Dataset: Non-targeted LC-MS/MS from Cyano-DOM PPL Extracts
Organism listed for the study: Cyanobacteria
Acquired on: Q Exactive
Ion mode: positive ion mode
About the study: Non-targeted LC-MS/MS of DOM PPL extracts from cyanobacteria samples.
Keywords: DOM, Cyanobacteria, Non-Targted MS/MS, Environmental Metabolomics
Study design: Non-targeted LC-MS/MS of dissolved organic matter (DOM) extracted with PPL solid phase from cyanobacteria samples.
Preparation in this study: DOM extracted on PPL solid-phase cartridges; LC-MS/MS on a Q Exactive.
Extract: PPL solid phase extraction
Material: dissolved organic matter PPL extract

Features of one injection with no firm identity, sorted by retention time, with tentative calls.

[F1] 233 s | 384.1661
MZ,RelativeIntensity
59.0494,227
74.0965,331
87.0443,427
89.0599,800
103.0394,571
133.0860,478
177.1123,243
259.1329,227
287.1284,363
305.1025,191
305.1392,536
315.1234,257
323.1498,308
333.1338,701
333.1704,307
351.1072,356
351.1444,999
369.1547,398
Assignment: Ion formula probably C18H26NO8+. (p = 0.72).
Peaks:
323.1498 = C17H23O6+
305.1392 = C17H21O5+
305.1025 = C16H17O6+
287.1284 = C17H19O4+
259.1329 = C16H19O3+
177.1123 = C8H17O4+
133.0860 = C6H13O3+
103.0394 = C4H7O3+
89.0599 = C4H9O2+
87.0443 = C4H7O2+
59.0494 = C3H7O+

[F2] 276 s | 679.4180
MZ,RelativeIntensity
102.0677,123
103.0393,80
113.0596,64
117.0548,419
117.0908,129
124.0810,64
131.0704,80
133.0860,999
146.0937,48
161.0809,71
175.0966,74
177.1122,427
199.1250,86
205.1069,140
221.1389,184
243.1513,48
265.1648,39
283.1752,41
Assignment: Formula candidates: C34H64O11P+ (score 0.18, explains 96%). Low-mass fragments fit 117.0548 C5H9O3+, 103.0393 C4H7O3+.

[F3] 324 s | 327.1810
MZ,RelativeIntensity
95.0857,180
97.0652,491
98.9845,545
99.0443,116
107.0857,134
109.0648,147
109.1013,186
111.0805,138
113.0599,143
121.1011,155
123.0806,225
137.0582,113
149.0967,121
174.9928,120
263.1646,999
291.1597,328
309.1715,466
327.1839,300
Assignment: Likely formula C17H26O6 ([M+H]+, ion C17H27O6+). (p = 0.79).
Peaks:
327.1839 = precursor
309.1715 = C17H25O5+
291.1597 = C17H23O4+
263.1646 = C16H23O3+
149.0967 = C10H13O+
123.0806 = C8H11O+
121.1011 = C9H13+
113.0599 = C6H9O2+
111.0805 = C7H11O+
109.1013 = C8H13+
109.0648 = C7H9O+
107.0857 = C8H11+
99.0443 = C5H7O2+
97.0652 = C6H9O+
95.0857 = C7H11+

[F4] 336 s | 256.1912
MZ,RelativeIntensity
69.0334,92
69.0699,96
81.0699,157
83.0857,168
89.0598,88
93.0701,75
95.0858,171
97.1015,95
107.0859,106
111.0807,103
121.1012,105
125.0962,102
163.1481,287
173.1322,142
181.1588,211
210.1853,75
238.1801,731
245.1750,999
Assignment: Ion formula C14H26NO3+; adduct and structure open. (p = 1.00).
Peaks:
238.1801 = C14H24NO2+
210.1853 = C13H24NO+
181.1588 = C12H21O+
173.1322 = C13H17+
163.1481 = C12H19+
125.0962 = C8H13O+
121.1012 = C9H13+
111.0807 = C7H11O+
107.0859 = C8H11+
97.1015 = C7H13+
95.0858 = C7H11+
93.0701 = C7H9+
83.0857 = C6H11+
81.0699 = C6H9+
69.0699 = C5H9+
69.0334 = C4H5O+

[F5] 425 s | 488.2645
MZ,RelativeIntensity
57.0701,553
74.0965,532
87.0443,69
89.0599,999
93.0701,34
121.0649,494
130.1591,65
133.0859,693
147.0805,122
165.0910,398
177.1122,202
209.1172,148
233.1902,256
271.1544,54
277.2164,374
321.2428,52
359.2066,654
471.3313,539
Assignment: Formula candidates: C27H38NO7+ (score 0.63, explains 91%). If C27H38NO7+: fragments: 359.2066 C18H31O7+, 321.2428 C20H33O3+, 277.2164 C18H29O2+, 271.1544 C14H23O5+, 233.1902 C16H25O+, 209.1172 C12H17O3+, 165.0910 C10H13O2+, 147.0805 C10H11O+, 121.0649 C8H9O+, 87.0443 C4H7O2+, 57.0701 C4H9+.
